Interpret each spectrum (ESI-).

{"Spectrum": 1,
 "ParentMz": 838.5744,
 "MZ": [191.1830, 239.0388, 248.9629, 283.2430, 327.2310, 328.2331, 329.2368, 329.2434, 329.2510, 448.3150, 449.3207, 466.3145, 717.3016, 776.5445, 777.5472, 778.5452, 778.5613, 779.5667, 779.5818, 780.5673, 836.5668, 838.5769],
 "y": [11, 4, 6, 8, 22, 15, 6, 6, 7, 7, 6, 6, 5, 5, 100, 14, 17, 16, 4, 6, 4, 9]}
Ion formula probably C43H83NO12P-. What was isolated is the M+2 isotope of that ion. Estimated probability 0.56. Observed at 11.7 min. Collision energy 15.

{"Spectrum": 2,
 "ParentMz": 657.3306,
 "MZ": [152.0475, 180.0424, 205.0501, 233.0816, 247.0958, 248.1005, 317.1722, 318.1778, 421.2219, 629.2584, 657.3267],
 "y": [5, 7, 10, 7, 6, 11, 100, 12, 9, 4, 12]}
Not annotated. Observed at 11.7 min. Collision energy 15.

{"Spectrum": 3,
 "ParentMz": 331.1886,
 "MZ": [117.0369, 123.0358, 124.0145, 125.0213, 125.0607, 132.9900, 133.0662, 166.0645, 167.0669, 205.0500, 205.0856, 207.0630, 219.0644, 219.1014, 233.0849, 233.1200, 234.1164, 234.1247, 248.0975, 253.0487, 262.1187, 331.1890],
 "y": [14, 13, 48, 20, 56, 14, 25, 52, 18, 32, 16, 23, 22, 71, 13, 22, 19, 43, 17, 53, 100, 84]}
Ranked ion formulas (unconfirmed): C15H27N2O6- (68% of fragment height). Observed at 12.4 min. Collision energy 15.

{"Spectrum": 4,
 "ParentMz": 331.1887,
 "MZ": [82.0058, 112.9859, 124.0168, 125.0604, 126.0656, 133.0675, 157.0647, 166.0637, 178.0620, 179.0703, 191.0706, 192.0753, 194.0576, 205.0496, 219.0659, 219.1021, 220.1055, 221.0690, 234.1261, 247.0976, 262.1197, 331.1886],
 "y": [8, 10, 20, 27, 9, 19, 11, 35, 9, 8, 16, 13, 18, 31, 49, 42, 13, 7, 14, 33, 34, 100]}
Ion formula probably C20H27O4-. Estimated probability 0.51. Observed at 12.8 min. Collision energy 15.
Peaks:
125.0604 C7H9O2-
133.0675 C9H9O-
157.0647 C11H9O-
179.0703 C10H11O3-
191.0706 C11H11O3-
205.0496 C11H9O4-
219.0659 C12H11O4-
219.1021 C13H15O3-
247.0976 C14H15O4- loss of C6H12
331.1886 C20H27O4- precursor

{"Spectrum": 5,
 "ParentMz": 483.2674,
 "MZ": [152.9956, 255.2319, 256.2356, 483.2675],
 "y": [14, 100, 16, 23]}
A weak lead: LPG 16:0, C22H45O9P, [M-H]-. Estimated probability 0.64. Observed at 13.4 min. Collision energy 15.
Peaks:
152.9956 C3H6O5P-
255.2319 C16H31O2-
483.2675 C22H44O9P- precursor

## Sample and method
Acquired on: Waters SYNAPT G2-S
